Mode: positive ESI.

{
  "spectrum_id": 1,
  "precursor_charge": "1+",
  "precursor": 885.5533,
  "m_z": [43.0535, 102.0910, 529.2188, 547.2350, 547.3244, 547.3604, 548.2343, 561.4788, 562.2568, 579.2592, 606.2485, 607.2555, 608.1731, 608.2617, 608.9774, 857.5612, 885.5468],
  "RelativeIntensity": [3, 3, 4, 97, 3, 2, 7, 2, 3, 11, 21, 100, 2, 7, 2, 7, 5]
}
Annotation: Ion C55H73N4O6+, likely [M+H]+ of C55H72N4O6; structure open. Likely class: Tetrapyrroles and derivatives. Estimated probability 0.82. Elutes at 449 s.
Peaks: m/z 885.5468 C55H73N4O6+ precursor | m/z 857.5612 C54H73N4O5+ (CO lost) | m/z 607.2555 C35H35N4O6+ | m/z 606.2485 C35H34N4O6+• | m/z 579.2592 C34H35N4O5+ | m/z 547.2350 C33H31N4O4+
Candidates for C55H72N4O6 [M+H]+, with the chance of each: Pheophytin-b, C=Cc1c(C)c2cc3nc(c4c5[nH]c(cc6nc(cc1[nH]2)C(C=O)=C6CC)c(C)c5C(=O)C4C(=O)OC)C(CCC(=O)OCC=C(C)CCCC(C)CCCC(C)CCCC(C)C)C3C, p=0.62 | something else, p=0.38

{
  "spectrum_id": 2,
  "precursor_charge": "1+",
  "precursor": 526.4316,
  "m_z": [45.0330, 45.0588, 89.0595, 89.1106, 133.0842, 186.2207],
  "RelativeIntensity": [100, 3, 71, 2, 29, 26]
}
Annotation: Best ion formula, uncertain: C27H60NO8+. Likely class: Organooxygen compounds. Estimated probability 0.72. Elutes at 446 s.
Peaks: m/z 186.2207 C12H28N+ | m/z 45.0330 C2H5O+

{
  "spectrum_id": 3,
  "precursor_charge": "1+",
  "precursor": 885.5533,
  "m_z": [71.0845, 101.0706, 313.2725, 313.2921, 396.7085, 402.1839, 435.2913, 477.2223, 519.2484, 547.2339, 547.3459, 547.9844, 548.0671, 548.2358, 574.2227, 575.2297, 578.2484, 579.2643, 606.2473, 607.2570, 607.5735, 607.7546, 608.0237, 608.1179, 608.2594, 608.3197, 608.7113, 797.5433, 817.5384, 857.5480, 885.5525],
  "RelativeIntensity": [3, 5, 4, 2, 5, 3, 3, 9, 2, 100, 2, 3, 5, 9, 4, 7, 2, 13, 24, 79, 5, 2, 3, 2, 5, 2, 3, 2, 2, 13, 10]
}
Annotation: Ion C55H73N4O6+, likely [M+H]+ of C55H72N4O6; structure open. Likely class: Tetrapyrroles and derivatives. Estimated probability 0.81. Elutes at 447 s.
Peaks: m/z 885.5525 C55H73N4O6+ precursor | m/z 607.2570 C35H35N4O6+ | m/z 606.2473 C35H34N4O6+• | m/z 579.2643 C36H37NO6+• | m/z 575.2297 C34H31N4O5+ | m/z 574.2227 C36H32NO6+ | m/z 547.2339 C33H31N4O4+ | m/z 477.2223 C36H29O+ | m/z 313.2725 C19H37O3+ | m/z 101.0706 C4H9N2O+
Candidates for C55H72N4O6 [M+H]+, with the chance of each: Pheophytin-b, C=Cc1c(C)c2cc3nc(c4c5[nH]c(cc6nc(cc1[nH]2)C(C=O)=C6CC)c(C)c5C(=O)C4C(=O)OC)C(CCC(=O)OCC=C(C)CCCC(C)CCCC(C)CCCC(C)C)C3C, p=0.61 | something else, p=0.39

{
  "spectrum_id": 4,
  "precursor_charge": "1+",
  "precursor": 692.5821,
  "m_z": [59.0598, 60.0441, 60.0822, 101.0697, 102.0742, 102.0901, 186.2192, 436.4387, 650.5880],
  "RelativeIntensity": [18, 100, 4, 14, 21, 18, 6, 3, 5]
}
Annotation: By mass alone: 101.0697 C4H9N2O+, 60.0441 C2H6NO+, 59.0598 C2H7N2+. No formula scored well. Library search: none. Elutes at 456 s.

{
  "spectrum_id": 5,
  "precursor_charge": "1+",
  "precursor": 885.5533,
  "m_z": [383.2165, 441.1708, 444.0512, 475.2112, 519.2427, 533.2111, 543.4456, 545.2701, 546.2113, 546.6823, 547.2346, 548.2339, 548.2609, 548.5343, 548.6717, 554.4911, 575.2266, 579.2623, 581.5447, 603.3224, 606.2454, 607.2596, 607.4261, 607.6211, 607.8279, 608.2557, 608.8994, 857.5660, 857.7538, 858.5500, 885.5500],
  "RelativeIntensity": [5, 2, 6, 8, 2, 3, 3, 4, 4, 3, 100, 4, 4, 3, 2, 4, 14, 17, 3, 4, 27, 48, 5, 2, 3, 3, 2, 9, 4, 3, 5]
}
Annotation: Ion C55H73N4O6+, likely [M+H]+ of C55H72N4O6; structure open. Likely class: Tetrapyrroles and derivatives. Estimated probability 0.80. Elutes at 458 s.
Peaks: m/z 885.5500 C55H73N4O6+ precursor | m/z 606.2454 C35H34N4O6+• | m/z 579.2623 C34H35N4O5+ | m/z 575.2266 C34H31N4O5+ | m/z 547.2346 C33H31N4O4+ | m/z 545.2701 C37H37O4+ | m/z 383.2165 C19H31N2O6+
Candidates for C55H72N4O6 [M+H]+, with the chance of each: Pheophytin-b, C=Cc1c(C)c2cc3nc(c4c5[nH]c(cc6nc(cc1[nH]2)C(C=O)=C6CC)c(C)c5C(=O)C4C(=O)OC)C(CCC(=O)OCC=C(C)CCCC(C)CCCC(C)CCCC(C)C)C3C, p=0.61 | something else, p=0.39

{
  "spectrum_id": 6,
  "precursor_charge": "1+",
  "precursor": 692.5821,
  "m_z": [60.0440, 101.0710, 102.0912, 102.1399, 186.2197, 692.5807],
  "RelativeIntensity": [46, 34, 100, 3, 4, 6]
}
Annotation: By mass alone: 101.0710 C4H9N2O+, 60.0440 C2H6NO+. No formula scored well. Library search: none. Elutes at 458 s.

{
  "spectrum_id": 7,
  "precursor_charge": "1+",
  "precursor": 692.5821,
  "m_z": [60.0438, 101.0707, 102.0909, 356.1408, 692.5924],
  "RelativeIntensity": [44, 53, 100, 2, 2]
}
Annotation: By mass alone: 101.0707 C4H9N2O+, 60.0438 C2H6NO+. No formula scored well. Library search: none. Elutes at 456 s.

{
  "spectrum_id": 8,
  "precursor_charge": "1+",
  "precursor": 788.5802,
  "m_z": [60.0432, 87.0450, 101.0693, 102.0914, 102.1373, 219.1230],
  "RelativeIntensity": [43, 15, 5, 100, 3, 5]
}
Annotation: By mass alone: 87.0450 C4H7O2+, 60.0432 C2H6NO+. No formula scored well. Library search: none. Elutes at 445 s.

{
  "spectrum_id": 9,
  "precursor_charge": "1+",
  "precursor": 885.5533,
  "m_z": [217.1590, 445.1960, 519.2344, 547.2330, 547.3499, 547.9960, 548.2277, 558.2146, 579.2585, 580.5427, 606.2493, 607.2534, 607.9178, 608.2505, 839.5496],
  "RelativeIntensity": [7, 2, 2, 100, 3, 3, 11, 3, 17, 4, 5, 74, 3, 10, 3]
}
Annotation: Ion C55H73N4O6+, likely [M+H]+ of C55H72N4O6; structure open. Likely class: Tetrapyrroles and derivatives. Estimated probability 0.81. Elutes at 445 s.
Peaks: m/z 607.2534 C35H35N4O6+ | m/z 579.2585 C34H35N4O5+ | m/z 548.2277 C34H32N2O5+• | m/z 547.2330 C33H31N4O4+ | m/z 217.1590 C15H21O+
Candidates for C55H72N4O6 [M+H]+, with the chance of each: Pheophytin-b, C=Cc1c(C)c2cc3nc(c4c5[nH]c(cc6nc(cc1[nH]2)C(C=O)=C6CC)c(C)c5C(=O)C4C(=O)OC)C(CCC(=O)OCC=C(C)CCCC(C)CCCC(C)CCCC(C)C)C3C, p=0.61 | something else, p=0.39

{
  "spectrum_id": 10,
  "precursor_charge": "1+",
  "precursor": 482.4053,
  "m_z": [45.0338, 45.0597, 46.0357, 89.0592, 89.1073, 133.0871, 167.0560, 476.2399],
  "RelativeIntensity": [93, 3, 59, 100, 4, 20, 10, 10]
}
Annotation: Ion C25H56NO7+, likely [M+NH4]+ of C25H52O7; structure open. Likely class: Organooxygen compounds. This scan alone may not settle the call. Estimated probability 0.91. Elutes at 448 s.
Peaks: m/z 45.0338 C2H5O+
Candidates for C25H52O7 [M+NH4]+, with the chance of each: CCCCCCCCCCCCCOCCOCCOCCOCCOCCOCCO, p=0.23 | CCCCCCCCCCCC(C)OCCOCCOCCOCCOCCOCCO (in silico), p=0.05 | something else, p=0.72

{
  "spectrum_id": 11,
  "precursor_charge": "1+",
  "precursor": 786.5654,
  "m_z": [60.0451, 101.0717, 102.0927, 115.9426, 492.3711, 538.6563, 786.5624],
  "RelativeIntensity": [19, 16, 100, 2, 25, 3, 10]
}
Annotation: By mass alone: 101.0717 C4H9N2O+, 60.0451 C2H6NO+. No formula scored well. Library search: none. Elutes at 455 s.

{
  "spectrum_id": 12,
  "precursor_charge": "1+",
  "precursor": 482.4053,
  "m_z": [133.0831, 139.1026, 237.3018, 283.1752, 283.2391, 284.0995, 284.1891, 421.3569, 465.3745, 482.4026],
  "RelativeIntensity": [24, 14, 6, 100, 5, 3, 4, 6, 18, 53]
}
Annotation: Ion C25H56NO7+, likely [M+NH4]+ of C25H52O7; structure open. Likely class: Organooxygen compounds. This scan alone may not settle the call. Estimated probability 0.91. Elutes at 448 s.
Peaks: m/z 482.4026 C25H56NO7+ precursor | m/z 465.3745 C25H53O7+ (NH3 lost) | m/z 283.1752 C12H27O7+ (C13H29N lost)
Candidates for C25H52O7 [M+NH4]+, with the chance of each: CCCCCCCCCCCCCOCCOCCOCCOCCOCCOCCO, p=0.23 | CCCCCCCCCCCC(C)OCCOCCOCCOCCOCCOCCO (in silico), p=0.05 | something else, p=0.72

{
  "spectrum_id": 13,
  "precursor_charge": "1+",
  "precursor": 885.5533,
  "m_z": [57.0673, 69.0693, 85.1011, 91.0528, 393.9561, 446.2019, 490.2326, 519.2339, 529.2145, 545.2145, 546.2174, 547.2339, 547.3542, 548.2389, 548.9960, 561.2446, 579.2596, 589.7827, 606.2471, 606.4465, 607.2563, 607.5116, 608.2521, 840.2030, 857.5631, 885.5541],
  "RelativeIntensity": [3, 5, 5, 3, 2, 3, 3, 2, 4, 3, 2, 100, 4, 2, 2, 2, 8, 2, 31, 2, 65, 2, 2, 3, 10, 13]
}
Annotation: Ion C55H73N4O6+, likely [M+H]+ of C55H72N4O6; structure open. Likely class: Tetrapyrroles and derivatives. Estimated probability 0.82. Elutes at 454 s.
Peaks: m/z 885.5541 C55H73N4O6+ precursor | m/z 607.2563 C35H35N4O6+ | m/z 606.2471 C35H34N4O6+• | m/z 579.2596 C34H35N4O5+ | m/z 547.2339 C33H31N4O4+ | m/z 529.2145 C34H29N2O4+ | m/z 85.1011 C6H13+ | m/z 69.0693 C5H9+
Candidates for C55H72N4O6 [M+H]+, with the chance of each: Pheophytin-b, C=Cc1c(C)c2cc3nc(c4c5[nH]c(cc6nc(cc1[nH]2)C(C=O)=C6CC)c(C)c5C(=O)C4C(=O)OC)C(CCC(=O)OCC=C(C)CCCC(C)CCCC(C)CCCC(C)C)C3C, p=0.62 | something else, p=0.38

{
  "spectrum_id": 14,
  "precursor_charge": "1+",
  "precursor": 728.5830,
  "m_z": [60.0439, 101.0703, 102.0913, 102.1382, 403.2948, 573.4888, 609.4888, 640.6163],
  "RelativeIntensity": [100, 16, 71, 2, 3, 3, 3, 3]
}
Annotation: By mass alone: 101.0703 C4H9N2O+, 60.0439 C2H6NO+. No formula scored well. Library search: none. Elutes at 450 s.

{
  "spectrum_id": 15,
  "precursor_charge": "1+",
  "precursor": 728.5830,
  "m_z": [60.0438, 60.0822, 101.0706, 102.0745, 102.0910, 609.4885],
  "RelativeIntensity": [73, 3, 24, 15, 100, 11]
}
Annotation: By mass alone: 101.0706 C4H9N2O+, 60.0438 C2H6NO+. No formula scored well. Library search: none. Elutes at 454 s.

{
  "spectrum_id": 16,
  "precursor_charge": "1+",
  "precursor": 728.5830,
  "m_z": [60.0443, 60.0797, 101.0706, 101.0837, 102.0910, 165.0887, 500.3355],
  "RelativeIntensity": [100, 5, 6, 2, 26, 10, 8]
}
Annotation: By mass alone: 101.0706 C4H9N2O+, 60.0797 C3H10N+, 60.0443 C2H6NO+. No formula scored well. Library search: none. Elutes at 454 s.

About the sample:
Sample origin: Thapsia garganica
Preparation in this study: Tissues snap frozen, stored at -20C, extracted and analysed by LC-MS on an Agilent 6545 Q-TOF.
Title: Thapsia Chemical Defense
Tags: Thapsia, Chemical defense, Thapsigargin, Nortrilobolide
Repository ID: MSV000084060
